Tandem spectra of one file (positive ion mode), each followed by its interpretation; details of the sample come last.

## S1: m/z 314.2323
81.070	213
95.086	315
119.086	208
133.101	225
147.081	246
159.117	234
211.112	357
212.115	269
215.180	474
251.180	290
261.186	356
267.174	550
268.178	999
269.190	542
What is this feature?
The ion is C17H32NO4+. A better scan would help confirm this. Much of the strong signal is not assigned to this ion. Retention time: 228 s.

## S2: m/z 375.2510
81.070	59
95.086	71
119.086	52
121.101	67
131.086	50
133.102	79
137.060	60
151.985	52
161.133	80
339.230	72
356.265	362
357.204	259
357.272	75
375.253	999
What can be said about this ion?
Ion formula probably C21H36NaO4+. A better scan would help confirm this. Retention time: 251 s.

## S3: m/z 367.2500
95.086	102 (C7H11+)
119.086	174 (C9H11+)
131.028	663
131.049	148 (C9H7O+)
133.102	208 (C10H13+)
147.116	145 (C11H15+)
157.007	198
159.118	190
285.186	100 (C19H25O2+ loss of C2H10O3)
295.206	194 (C21H27O+ loss of H8O4)
313.217	311 (C21H29O2+ loss of 3 H2O)
331.227	999 (C21H31O3+ loss of 2 H2O)
349.200	103
367.251	140 (precursor)
Identity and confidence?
Likely formula C21H34O5 ([M+H]+, ion C21H35O5+). Class: Steroids and steroid derivatives. Estimated probability 0.89. Retention time: 246 s.
Ranked candidates for C21H34O5 [M+H]+: 23% Cortolone, CC12CCC(O)CC1CCC1C2C(=O)CC2(C)C1CCC2(O)C(O)CO | 3% CC12CC(=O)C3C(CCC4C(O)C(O)CCC43C)C1CCC2C(O)CO (in silico) | 74% other

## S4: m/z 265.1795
50.968	55
98.041	81
105.070	77 (C8H9+)
107.085	89 (C8H11+)
133.065	90 (C9H9O+)
149.096	123 (C10H13O+)
159.117	96 (C12H15+)
163.112	114 (C11H15O+)
198.211	80
209.117	100 (C12H17O3+ loss of C4H8)
247.171	155
265.179	999 (precursor)
Best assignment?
Ion formula probably C16H25O3+. Estimated probability 0.81. Retention time: 237 s.
Ranked candidates for C16H24O3 [M+H]+: 12% Flavalin C, COC1OC23C=CCC(C)C2(C)C(C(=O)CC3)C1C | 8% dinor-OPDA, CCC=CCC1C(=O)C=CC1CCCCCC(=O)O | 5% Pestalotheol H, CC(C)=CCC1=CC2OC(C(C)(C)O)CC2CC1=O | 3% C=C1CCC2OC2(C)CCC2C1CC2(C)C(=O)OC | 72% other

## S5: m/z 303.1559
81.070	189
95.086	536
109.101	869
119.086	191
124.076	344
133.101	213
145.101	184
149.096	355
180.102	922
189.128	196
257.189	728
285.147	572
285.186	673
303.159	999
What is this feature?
Mass differences fit H2O to 285.147. Fragments with one fitting formula: 149.096 C10H13O+, 145.101 C11H13+, 133.101 C10H13+, 124.076 C7H10NO+, 119.086 C9H11+, 109.101 C8H13+, 95.086 C7H11+, 81.070 C6H9+. Formula: undetermined. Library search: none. Retention time: 244 s.

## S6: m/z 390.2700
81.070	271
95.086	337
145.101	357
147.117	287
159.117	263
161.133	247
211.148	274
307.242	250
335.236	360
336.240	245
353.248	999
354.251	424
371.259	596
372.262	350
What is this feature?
The ion is C24H37O4+. What was isolated is the M+1 isotope of that ion. Estimated probability 0.90. Retention time: 248 s.

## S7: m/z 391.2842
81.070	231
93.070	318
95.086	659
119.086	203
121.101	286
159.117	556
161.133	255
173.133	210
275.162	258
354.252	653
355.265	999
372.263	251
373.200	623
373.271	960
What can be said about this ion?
The ion is C24H39O4+. Retention time: 243 s.

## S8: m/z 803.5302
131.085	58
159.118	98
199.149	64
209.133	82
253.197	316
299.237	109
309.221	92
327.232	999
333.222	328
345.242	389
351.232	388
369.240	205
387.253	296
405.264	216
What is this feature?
Fragments with one fitting formula: 159.118 C12H15+. Formula: undetermined. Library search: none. Retention time: 242 s.

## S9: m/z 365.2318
91.054	237 (C7H7+)
107.086	274 (C8H11+)
109.101	225 (C8H13+)
135.117	262 (C10H15+)
145.065	531 (C10H9O+)
145.101	462 (C11H13+)
159.117	485 (C12H15+)
161.132	233 (C12H17+)
185.132	219 (C14H17+)
283.169	268 (C19H23O2+ loss of C2H10O3)
329.210	799
347.185	247
347.222	253 (C21H31O4+ loss of H2O)
365.234	999 (precursor)
Best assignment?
The ion is C21H33O5+. Estimated probability 1.00. Retention time: 240 s.

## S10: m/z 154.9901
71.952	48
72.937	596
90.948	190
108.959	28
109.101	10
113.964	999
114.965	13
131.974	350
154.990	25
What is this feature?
Likely inorganic or metal-containing ion. Estimated probability 0.80. Retention time: 234 s.

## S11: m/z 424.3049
81.070	103 (C6H9+)
107.086	93 (C8H11+)
121.101	105 (C9H13+)
171.117	81 (C13H15+)
181.122	125 (C11H17O2+)
197.133	98 (C15H17+)
225.164	86 (C17H21+)
317.227	93
335.238	200 (C24H31O+ loss of H11NO4)
353.248	999 (C24H33O2+ loss of H9NO3)
354.253	86
371.259	864 (C24H35O3+ loss of 2 H2O + NH3)
372.261	94
389.269	403 (C24H37O4+ loss of H2O + NH3)
Best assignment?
Likely CC(CCC(=O)O)C1CCC2C3C(=O)C(O)C4CC(O)CCC4(C)C3CCC12C or a close isomer (C24H38O5, [M+NH4]+). Class: Steroids and steroid derivatives. Estimated probability 0.73. Retention time: 243 s.

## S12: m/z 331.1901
75.044	53 (C3H7O2+)
95.086	47 (C7H11+)
173.096	92 (C12H13O+)
187.112	65 (C13H15O+)
209.133	132 (C16H17+)
211.112	460 (C15H15O+)
211.145	64
225.128	48 (C16H17O+)
249.164	109 (C19H21+ loss of CH6O4)
267.174	999 (C19H23O+ loss of CH2O2 + H2O)
268.178	91
285.185	394 (C19H25O2+ loss of CH2O2)
313.180	69 (C20H25O3+ loss of H2O)
331.191	169 (precursor)
Identity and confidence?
[M+H]+ of C20H26O4; a weak lead is 15-Hydroxy-7-oxodehydroabietic acid, CC(C)(O)c1ccc2c(c1)C(=O)CC1C(C)(C(=O)O)CCCC21C or something close to it. Class: Prenol lipids. Estimated probability 0.68. Retention time: 240 s.
Ranked candidates for C20H26O4 [M+H]+: 25% 15-Hydroxy-7-oxodehydroabietic acid, CC(C)(O)c1ccc2c(c1)C(=O)CC1C(C)(C(=O)O)CCCC21C | 12% C=C(CO)c1ccc2c(c1)C(O)CC1C(C)(C(=O)O)CCCC21C | 63% other

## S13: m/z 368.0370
113.017	33
131.027	999 (C4H7N2OS+ (piece *Nc1ncc(CO)s1))
157.007	343 (C5H5N2O2S+ (piece *C(=O)Nc1ncc(CO)s1))
163.112	22
200.049	11
269.189	18
315.194	23
327.168	18
368.038	52 (precursor)
What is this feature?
[M+H]+ of C14H13N3O5S2, probably 5'-hydroxymethyl-5'-desmethylmeloxicam, CN1C(C(=O)Nc2ncc(CO)s2)=C(O)c2ccccc2S1(=O)=O. Class: Benzothiazines. Estimated probability 0.70. Retention time: 237 s.
Ranked candidates for C14H13N3O5S2 [M+H]+: 70% 5'-hydroxymethyl-5'-desmethylmeloxicam, CN1C(C(=O)Nc2ncc(CO)s2)=C(O)c2ccccc2S1(=O)=O | 4% Cc1cnc(N(O)C(=O)C2=C(O)c3ccccc3S(=O)(=O)N2C)s1 | 26% other

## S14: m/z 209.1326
56.965	28
84.960	275
95.085	24 (C7H11+)
121.065	27
125.987	25
143.997	30
149.060	59
163.112	25
167.086	471 (C13H11+ loss of C3H6)
179.086	81 (C14H11+ loss of C2H6)
180.093	74 (C14H12+•)
181.102	145 (C14H13+ loss of C2H4)
194.109	98 (C15H14+•)
209.133	999 (precursor)
Identity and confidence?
Ion formula probably C16H17+. Estimated probability 0.70. Retention time: 247 s.

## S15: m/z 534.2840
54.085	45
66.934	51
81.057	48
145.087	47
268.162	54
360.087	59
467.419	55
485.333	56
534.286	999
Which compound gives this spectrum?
Ion formula probably C27H45NNaO6S+. Another ion of the same compound would help confirm this. Retention time: 252 s.

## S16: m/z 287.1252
81.070	20 (C6H9+)
83.086	24 (C6H11+)
95.086	30 (C7H11+)
109.101	26 (C8H13+)
145.102	11 (C11H13+)
157.101	20 (C12H13+)
159.116	27 (C12H15+)
162.091	125
185.132	23 (C14H17+)
186.104	115 (C13H14O+•)
241.195	39
269.117	17
269.190	43
287.125	999 (precursor)
What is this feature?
Likely formula C15H20O4 ([M+Na]+, ion C15H20NaO4+). Estimated probability 0.74. Retention time: 238 s.

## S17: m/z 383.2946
81.070	141 (C6H9+)
95.086	263 (C7H11+)
129.091	117 (C7H13O2+)
133.101	140 (C10H13+)
145.101	232 (C11H13+)
147.117	119 (C11H15+)
159.118	266 (C12H15+)
213.162	117
239.179	115 (C18H23+)
251.179	109 (C19H23+)
253.195	108 (C19H25+)
301.154	367
365.285	319 (C26H37O+ loss of H2O)
383.295	999 (precursor)
What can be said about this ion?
The ion is C26H39O2+. Estimated probability 0.92. Retention time: 230 s.

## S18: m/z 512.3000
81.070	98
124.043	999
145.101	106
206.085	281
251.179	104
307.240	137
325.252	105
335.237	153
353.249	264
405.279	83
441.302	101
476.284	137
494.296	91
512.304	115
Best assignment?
Fragments with one fitting formula: 145.101 C11H13+, 81.070 C6H9+. Formula: undetermined. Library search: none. Retention time: 252 s.

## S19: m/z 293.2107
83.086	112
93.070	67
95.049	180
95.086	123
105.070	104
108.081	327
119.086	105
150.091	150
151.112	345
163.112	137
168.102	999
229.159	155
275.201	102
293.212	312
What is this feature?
The ion is C18H29O3+. Retention time: 237 s.

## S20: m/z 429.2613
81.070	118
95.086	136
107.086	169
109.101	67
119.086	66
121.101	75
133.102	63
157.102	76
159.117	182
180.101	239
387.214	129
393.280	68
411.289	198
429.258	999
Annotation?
Mass differences fit C3H6 to 387.214. Fragments with one fitting formula: 159.117 C12H15+, 157.102 C12H13+, 133.102 C10H13+, 121.101 C9H13+, 119.086 C9H11+, 109.101 C8H13+, 107.086 C8H11+, 95.086 C7H11+, 81.070 C6H9+. Formula: undetermined. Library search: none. Retention time: 243 s.

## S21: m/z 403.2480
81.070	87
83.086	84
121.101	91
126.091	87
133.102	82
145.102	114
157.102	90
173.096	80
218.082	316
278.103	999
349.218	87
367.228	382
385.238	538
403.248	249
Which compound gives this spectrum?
Likely formula C24H34O5 ([M+H]+, ion C24H35O5+). Retention time: 235 s.

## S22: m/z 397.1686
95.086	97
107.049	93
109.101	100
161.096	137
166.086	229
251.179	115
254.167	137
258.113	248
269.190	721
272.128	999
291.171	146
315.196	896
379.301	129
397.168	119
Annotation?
Fragments with one fitting formula: 109.101 C8H13+, 107.049 C7H7O+, 95.086 C7H11+. Ranked ion formulas (unconfirmed): C21H25N4O2S+ (85% of fragment height). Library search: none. Retention time: 233 s.

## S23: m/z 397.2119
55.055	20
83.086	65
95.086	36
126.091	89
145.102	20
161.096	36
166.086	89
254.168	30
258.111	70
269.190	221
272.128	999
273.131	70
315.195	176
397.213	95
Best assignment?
Ranked ion formulas (unconfirmed): C23H29N2O4+ (84% of fragment height). If right, neutral C23H28N2O4, [M+H]+. If C23H29N2O4+: assigned ions: 315.195 C20H27O3+, 272.128 C16H18NO3+, 269.190 C19H25O+, 166.086 C9H12NO2+, 126.091 C7H12NO+, 83.086 C6H11+. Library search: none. Retention time: 230 s.

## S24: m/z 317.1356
95.086	32 (C7H11+)
107.086	36 (C8H11+)
109.101	39 (C8H13+)
147.117	51 (C11H15+)
159.117	34 (C12H15+)
197.132	38 (C15H17+)
211.150	33
215.143	48 (C15H19O+)
253.195	84
271.206	117
299.125	451 (C16H20NaO4+ loss of H2O)
299.200	67
300.129	37
317.136	999 (precursor)
What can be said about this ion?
Likely formula C16H22O5 ([M+Na]+, ion C16H22NaO5+). Estimated probability 0.76. Retention time: 249 s.

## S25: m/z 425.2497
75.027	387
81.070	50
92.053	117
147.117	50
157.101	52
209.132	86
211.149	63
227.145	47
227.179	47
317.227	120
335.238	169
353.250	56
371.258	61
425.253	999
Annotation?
Fragments with one fitting formula: 157.101 C12H13+, 147.117 C11H15+, 81.070 C6H9+. Formula: undetermined. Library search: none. Retention time: 250 s.

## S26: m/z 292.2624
58.066	127 (C3H8N+)
81.070	125 (C6H9+)
91.054	491 (C7H7+)
95.049	68 (C6H7O+)
95.085	67 (C7H11+)
107.086	67 (C8H11+)
108.081	64 (C7H10N+)
151.112	273 (C10H15O+)
165.091	126
168.102	219
200.201	186 (C12H26NO+ loss of C7H8)
229.158	61
247.169	64
292.263	999 (precursor)
Annotation?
Likely formula C19H34NO ([M]+, ion C19H34NO+). Estimated probability 0.82. Retention time: 232 s.
Ranked candidates for C19H34NO [M]+: 17% C[N+](C)(CCCCCCCCCCO)Cc1ccccc1 (in silico) | 83% other

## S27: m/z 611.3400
54.034	36
78.033	36
100.871	38
117.904	39
137.019	48 (C2H5N2O5+)
166.800	39
180.102	999 (C10H14NO2+)
181.105	92
213.210	41
303.170	756 (C17H23N2O3+)
304.173	90
305.186	54 (C17H25N2O3+)
319.165	104 (C17H23N2O4+)
Annotation?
Ion formula probably C33H47N4O7+. Class: Tetrapyrroles and derivatives. Estimated probability 0.88. Retention time: 244 s.

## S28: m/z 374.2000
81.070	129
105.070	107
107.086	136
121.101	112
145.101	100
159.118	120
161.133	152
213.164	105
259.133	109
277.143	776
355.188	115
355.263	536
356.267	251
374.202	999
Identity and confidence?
Likely formula C20H30O5 ([M+Na]+, ion C20H30NaO5+). What was isolated is the M+1 isotope of that ion. Estimated probability 0.90. Retention time: 241 s.

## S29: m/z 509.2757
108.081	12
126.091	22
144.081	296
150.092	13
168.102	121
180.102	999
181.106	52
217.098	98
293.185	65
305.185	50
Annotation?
Fragments with one fitting formula: 144.081 C10H10N+. Ranked ion formulas (unconfirmed): C28H37N4O5+ (100% of fragment height). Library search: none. Retention time: 233 s.

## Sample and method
Species: Rattus norvegicus
Instrument: Q Exactive
Preparation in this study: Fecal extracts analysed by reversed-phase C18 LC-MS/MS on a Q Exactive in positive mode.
Treatment: prebiotic diet
Material: feces
Setting: normal light-dark cycle
Title: ONR Primary - Rat - fecal
Keywords: ONR, Stool, metabolomics, sleep, GNPS
